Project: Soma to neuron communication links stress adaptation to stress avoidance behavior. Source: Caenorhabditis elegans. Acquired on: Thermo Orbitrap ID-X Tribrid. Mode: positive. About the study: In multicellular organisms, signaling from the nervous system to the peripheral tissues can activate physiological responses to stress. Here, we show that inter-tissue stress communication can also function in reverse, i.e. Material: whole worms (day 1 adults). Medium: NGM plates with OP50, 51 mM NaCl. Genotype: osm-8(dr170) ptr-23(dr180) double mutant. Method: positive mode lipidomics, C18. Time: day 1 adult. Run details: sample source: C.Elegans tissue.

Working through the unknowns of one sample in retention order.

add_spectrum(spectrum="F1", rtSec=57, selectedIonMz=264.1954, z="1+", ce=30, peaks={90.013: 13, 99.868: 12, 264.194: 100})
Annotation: Best ion formula, uncertain: C16H26NO2+. This scan alone may not settle the call.

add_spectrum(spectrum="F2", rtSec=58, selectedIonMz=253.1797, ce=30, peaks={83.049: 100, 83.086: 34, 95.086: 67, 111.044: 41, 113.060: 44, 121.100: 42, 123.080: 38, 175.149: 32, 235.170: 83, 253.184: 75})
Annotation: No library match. No formula scored well. Mass differences fit H2O to 235.170. Fragments with one fitting formula: 113.060 C6H9O2+, 95.086 C7H11+, 83.049 C5H7O+. The spectrum may be mixed.

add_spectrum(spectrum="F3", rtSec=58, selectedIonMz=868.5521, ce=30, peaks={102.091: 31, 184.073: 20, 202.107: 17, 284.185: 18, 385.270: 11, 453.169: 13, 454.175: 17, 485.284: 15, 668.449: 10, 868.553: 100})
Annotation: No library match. No formula scored well. Fragments with one fitting formula: 102.091 C5H12NO+. The spectrum may be mixed.

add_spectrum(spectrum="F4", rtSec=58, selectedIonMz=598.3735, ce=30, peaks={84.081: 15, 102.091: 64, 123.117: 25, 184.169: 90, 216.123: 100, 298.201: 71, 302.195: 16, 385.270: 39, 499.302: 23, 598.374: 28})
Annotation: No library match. No formula scored well. Fragments with one fitting formula: 123.117 C9H15+, 102.091 C5H12NO+, 84.081 C5H10N+.

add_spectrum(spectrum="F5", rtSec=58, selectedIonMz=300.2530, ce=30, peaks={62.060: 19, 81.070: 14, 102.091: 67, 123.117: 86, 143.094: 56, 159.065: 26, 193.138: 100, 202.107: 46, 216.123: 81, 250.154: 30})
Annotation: Best ion formula, uncertain: C17H34NO3+. This scan alone may not settle the call. Some main peaks are unassigned, so the spectrum may be mixed. The spectrum may be mixed.

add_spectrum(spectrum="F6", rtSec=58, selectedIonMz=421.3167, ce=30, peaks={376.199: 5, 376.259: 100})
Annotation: Best ion formula, uncertain: C23H41N4O3+. This scan alone may not settle the call.

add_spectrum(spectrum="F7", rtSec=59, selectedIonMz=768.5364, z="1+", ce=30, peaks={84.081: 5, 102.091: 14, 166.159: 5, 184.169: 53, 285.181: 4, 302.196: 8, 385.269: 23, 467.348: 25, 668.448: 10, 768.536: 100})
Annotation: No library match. No formula scored well. Fragments with one fitting formula: 166.159 C11H20N+, 102.091 C5H12NO+, 84.081 C5H10N+.

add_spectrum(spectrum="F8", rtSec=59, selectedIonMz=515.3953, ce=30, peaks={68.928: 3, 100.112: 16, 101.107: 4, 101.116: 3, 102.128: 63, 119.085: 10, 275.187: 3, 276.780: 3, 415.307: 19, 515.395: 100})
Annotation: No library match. Ranked ion formulas (unconfirmed): C30H51N4O3+ 0.72. If right, neutral C30H50N4O3, [M+H]+. Fragments with one fitting formula: 119.085 C9H11+, 102.128 C6H16N+, 100.112 C6H14N+.

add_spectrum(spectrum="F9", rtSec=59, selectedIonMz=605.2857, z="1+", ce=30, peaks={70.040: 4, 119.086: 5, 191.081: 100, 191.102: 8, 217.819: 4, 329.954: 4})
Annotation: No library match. Ranked ion formulas (unconfirmed): C34H41N2O8+ 0.24; C26H45N4O10S+ 0.15. Fragments with one fitting formula: 119.086 C9H11+.

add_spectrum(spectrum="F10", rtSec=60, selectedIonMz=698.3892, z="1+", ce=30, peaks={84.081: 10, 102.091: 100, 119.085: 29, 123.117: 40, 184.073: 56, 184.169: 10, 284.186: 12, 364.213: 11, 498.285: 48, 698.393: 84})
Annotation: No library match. No formula scored well. Fragments with one fitting formula: 123.117 C9H15+, 119.085 C9H11+, 102.091 C5H12NO+.

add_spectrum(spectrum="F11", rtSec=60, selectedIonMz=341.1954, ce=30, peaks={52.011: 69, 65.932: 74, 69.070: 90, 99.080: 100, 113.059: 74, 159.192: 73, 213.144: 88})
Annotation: Best ion formula, uncertain: C18H29O6+. This scan alone may not settle the call.

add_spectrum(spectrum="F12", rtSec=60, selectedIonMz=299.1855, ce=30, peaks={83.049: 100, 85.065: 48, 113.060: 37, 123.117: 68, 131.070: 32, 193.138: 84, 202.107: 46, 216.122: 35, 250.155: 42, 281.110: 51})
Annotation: Best ion formula, uncertain: C16H27O5+. Another ion of the same compound would help confirm this.

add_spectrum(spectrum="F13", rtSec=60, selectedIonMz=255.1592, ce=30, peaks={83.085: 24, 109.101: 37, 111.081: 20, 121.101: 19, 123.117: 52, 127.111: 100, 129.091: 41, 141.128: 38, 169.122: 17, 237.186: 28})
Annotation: C14H23O4+; most likely C14H22O4 as [M+H]+. No structure assigned. The spectrum may be mixed.

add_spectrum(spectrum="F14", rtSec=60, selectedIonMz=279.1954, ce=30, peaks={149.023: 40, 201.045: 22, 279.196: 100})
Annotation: Best ion formula, uncertain: C17H27O3+. This scan alone may not settle the call. The spectrum may be mixed.

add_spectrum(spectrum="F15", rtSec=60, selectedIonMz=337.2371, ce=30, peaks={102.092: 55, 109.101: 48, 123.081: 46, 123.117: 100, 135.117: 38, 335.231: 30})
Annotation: Best ion formula, uncertain: C20H33O4+. The spectrum may be mixed.

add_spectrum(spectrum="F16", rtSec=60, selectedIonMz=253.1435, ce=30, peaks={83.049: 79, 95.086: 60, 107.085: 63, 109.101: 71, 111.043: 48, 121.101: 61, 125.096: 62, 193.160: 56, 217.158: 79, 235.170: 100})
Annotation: Best ion formula, uncertain: C14H21O4+. The spectrum may be mixed.

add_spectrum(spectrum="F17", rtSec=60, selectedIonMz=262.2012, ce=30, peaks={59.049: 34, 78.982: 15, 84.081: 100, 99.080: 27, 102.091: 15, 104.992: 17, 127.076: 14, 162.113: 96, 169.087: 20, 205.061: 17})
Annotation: Best ion formula, uncertain: C13H28NO4+.

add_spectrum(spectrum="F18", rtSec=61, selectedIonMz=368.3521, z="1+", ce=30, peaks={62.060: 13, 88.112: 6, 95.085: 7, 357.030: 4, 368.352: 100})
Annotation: A weak lead: NAE 21:1, C23H45NO2, [M+H]+.

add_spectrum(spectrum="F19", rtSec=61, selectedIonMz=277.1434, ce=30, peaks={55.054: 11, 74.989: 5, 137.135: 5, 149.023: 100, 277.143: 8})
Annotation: Best ion formula, uncertain: C16H21O4+.
Chance of each structure: 0.09 Mono(2-ethyl-5-hydroxyhexyl)phthalate, CCC(CCC(C)O)COC(=O)c1ccccc1C(=O)O as [M+H-H2O]+; 0.05 CC1(C)CCC(OC(=O)c2ccccc2C(=O)O)CC1 as [M+H]+; 0.86 other

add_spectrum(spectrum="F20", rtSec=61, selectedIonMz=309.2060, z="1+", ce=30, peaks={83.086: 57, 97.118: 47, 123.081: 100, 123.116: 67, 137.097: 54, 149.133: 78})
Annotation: Best ion formula, uncertain: C18H29O4+. The spectrum may be mixed.

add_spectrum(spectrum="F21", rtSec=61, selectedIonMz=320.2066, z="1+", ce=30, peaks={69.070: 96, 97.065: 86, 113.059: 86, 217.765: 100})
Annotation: Ion formula C15H30NO6+; adduct and structure open. This scan alone may not settle the call.

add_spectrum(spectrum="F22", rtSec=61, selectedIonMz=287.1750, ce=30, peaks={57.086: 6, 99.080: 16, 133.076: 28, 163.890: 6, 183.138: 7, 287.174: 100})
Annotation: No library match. No formula scored well. Fragments with one fitting formula: 133.076 C8H9N2+, 99.080 C6H11O+.

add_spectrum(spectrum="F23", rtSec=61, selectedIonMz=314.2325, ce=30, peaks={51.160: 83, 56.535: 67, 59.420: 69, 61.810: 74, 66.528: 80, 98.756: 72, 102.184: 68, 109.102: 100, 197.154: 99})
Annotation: Ion formula C17H32NO4+; adduct and structure open. This scan alone may not settle the call. Some main peaks are unassigned, so the spectrum may be mixed. The spectrum may be mixed.

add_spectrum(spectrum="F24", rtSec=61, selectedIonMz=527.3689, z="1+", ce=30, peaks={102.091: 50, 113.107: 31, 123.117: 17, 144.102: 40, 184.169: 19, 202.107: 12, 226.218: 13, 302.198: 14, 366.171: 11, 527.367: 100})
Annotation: Best ion formula, uncertain: C28H51N2O7+.

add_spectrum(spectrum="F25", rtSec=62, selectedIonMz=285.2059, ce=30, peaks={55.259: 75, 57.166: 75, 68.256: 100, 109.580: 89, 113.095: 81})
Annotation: Ion formula C16H29O4+; adduct and structure open. Another ion of the same compound would help confirm this. Some main peaks are unassigned, so the spectrum may be mixed. The spectrum may be mixed.

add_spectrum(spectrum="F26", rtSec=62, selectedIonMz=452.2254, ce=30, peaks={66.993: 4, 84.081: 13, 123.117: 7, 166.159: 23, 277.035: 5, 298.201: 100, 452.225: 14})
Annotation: [M+Na]+ of C21H35NO8; best candidate, uncertain: COC(=O)CCC(=O)OCCN1C(C)(C)CC(OC(=O)CCC(=O)OC)CC1(C)C.
Chance of each structure for C21H35NO8 [M+Na]+: 0.51 COC(=O)CCC(=O)OCCN1C(C)(C)CC(OC(=O)CCC(=O)OC)CC1(C)C; 0.49 other

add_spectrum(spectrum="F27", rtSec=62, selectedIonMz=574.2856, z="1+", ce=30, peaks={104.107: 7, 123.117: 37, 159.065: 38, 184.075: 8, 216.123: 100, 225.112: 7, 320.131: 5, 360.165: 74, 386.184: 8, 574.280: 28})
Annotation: Best ion formula, uncertain: C27H44NO12+.

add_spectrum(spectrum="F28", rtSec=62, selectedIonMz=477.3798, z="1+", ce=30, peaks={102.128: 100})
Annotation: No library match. Ranked ion formulas (unconfirmed): C27H49N4O3+ 0.72. If right, neutral C27H48N4O3, [M+H]+. Fragments with one fitting formula: 102.128 C6H16N+.

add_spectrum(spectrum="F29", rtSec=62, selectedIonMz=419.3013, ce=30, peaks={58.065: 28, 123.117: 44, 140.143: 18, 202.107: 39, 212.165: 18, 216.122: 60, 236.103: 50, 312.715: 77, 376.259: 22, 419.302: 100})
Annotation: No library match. No formula scored well. Fragments with one fitting formula: 140.143 C9H18N+, 123.117 C9H15+, 58.065 C3H8N+. The spectrum may be mixed.

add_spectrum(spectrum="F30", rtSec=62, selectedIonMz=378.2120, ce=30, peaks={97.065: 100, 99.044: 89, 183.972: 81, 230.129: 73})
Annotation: C17H32NO8+; most likely C17H28O8 as [M+NH4]+. No structure assigned. This scan alone may not settle the call.
Chance of each structure for C17H28O8 [M+NH4]+: 0.34 C(OCC(COCC1CO1)(COCC1CO1)COCC1CO1)C1CO1; 0.05 CCC(=O)OCC(COC(=O)CC)(COC(=O)CC)COC(=O)CC; 0.61 other

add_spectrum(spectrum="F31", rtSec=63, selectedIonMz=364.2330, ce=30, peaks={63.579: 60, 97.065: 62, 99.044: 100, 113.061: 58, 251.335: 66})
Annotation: Best ion formula, uncertain: C17H34NO7+.

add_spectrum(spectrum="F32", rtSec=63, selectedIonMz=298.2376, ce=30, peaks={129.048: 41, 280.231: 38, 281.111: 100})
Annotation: Best ion formula, uncertain: C17H32NO3+. This scan alone may not settle the call. Some main peaks are unassigned, so the spectrum may be mixed. The spectrum may be mixed.

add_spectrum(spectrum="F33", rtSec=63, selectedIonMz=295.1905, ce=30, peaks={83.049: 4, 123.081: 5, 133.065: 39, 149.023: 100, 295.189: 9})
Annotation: Best ion formula, uncertain: C17H27O4+. This scan alone may not settle the call. The spectrum may be mixed.

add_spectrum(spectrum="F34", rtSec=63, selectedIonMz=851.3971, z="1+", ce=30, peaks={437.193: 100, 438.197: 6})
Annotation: Best ion formula, uncertain: C48H60NaO12+.
